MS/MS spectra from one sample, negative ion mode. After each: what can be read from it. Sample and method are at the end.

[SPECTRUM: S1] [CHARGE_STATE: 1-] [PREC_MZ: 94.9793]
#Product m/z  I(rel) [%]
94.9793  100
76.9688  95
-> Likely inorganic or metal-containing ion. Observed at 0.2 min.

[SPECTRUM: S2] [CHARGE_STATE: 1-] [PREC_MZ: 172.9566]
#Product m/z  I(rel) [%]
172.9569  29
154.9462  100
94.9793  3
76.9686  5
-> Likely inorganic or metal-containing ion. Observed at 0.2 min.

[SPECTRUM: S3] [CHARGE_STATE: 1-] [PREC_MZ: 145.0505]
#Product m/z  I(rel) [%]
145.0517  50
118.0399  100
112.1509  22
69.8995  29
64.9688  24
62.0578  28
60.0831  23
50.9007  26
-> Best ion formula, uncertain: C6H9O4-. This scan alone may not settle the call. Some main peaks are unassigned, so the spectrum may be mixed. Observed at 2.3 min.

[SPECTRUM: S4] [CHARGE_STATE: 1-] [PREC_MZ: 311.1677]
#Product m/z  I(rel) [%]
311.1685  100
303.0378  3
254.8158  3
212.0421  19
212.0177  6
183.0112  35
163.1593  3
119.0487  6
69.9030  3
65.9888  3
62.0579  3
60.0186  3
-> Best ion formula, uncertain: C17H27O3S-. Observed at 2.5 min.

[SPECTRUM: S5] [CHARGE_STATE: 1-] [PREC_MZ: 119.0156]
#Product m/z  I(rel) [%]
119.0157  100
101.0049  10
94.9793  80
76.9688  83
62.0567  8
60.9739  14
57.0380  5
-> Likely inorganic or metal-containing ion. Observed at 2.7 min.

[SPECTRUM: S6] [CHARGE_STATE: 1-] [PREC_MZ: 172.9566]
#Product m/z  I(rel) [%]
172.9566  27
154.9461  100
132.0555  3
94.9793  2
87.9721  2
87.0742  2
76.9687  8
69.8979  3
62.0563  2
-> Likely inorganic or metal-containing ion. Observed at 3.5 min.

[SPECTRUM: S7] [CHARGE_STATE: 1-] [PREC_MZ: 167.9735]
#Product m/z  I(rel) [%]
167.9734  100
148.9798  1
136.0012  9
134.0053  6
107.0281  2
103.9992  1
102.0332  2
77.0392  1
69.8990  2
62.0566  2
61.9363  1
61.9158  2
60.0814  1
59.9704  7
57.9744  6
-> Unknown. Observed at 3.6 min.

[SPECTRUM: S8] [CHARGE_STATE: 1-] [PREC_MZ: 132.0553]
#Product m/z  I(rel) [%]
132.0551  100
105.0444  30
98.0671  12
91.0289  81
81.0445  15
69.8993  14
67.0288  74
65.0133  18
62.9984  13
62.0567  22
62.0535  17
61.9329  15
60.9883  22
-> Mass differences fit HCN to 105.0444, H2S to 98.0671. Observed at 4.2 min.

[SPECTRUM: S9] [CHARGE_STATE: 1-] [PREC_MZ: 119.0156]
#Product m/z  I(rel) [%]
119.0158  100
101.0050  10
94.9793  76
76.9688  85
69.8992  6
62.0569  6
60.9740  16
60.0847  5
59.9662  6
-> Likely inorganic or metal-containing ion. Observed at 5.3 min.

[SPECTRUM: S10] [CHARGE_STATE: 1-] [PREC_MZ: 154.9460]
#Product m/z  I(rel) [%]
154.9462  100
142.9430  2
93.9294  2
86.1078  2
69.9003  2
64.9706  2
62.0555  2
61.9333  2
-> Likely inorganic or metal-containing ion. Observed at 9.3 min.

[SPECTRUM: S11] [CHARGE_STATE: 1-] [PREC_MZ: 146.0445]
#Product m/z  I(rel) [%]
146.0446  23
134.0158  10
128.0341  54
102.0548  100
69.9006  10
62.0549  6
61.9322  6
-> Best ion formula, uncertain: C5H8NO4-. This scan alone may not settle the call. Observed at 11.2 min.

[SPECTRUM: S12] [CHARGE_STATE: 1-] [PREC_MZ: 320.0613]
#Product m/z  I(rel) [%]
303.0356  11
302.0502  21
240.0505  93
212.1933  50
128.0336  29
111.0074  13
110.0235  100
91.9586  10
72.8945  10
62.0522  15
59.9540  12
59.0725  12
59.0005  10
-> Best ion formula, uncertain: C11H14NO10-. This ion alone may not settle the call. Observed at 15.8 min.

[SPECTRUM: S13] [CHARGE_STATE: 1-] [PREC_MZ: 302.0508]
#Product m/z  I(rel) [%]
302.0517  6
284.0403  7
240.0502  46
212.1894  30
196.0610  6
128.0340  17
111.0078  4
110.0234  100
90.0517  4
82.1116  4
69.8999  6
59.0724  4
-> Composition C11H12NO9-; not identified further. This ion alone may not settle the call. Observed at 15.8 min.

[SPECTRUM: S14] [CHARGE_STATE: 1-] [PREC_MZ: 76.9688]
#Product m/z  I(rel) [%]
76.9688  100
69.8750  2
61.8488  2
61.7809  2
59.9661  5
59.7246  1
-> Likely inorganic or metal-containing ion. This scan alone may not settle the call. Observed at 18.0 min.

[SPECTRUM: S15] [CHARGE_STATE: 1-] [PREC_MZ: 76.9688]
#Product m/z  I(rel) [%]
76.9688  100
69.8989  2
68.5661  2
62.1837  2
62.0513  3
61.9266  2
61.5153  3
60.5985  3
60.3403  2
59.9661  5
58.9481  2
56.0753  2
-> Likely inorganic or metal-containing ion. Observed at 19.3 min.

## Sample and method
Mass spectrometer: Thermo Q Exactive Orbitrap
Run type: blank
Data set: Exogenous L-serine supply protects against retinopathy of prematurity in a murine model
Accession: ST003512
